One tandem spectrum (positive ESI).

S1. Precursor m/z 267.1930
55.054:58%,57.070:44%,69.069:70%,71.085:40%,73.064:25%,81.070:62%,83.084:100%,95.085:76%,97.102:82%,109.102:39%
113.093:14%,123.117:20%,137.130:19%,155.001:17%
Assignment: Ion formula probably C16H27O3+. The call may need more than this one scan. (p = 0.60). Retention 921 s.
Assigned peaks: 55.054 C4H7+; 57.070 C4H9+; 69.069 C5H9+; 71.085 C5H11+; 73.064 C4H9O+; 81.070 C6H9+; 83.084 C6H11+; 95.085 C7H11+; 97.102 C7H13+; 109.102 C8H13+; 123.117 C9H15+

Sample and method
MS platform: 6545 Q-TOF LC/MS
Study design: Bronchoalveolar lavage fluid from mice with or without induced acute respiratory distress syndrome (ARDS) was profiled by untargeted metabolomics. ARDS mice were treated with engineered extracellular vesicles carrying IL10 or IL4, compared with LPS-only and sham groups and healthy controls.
Sample: run type: blank
Data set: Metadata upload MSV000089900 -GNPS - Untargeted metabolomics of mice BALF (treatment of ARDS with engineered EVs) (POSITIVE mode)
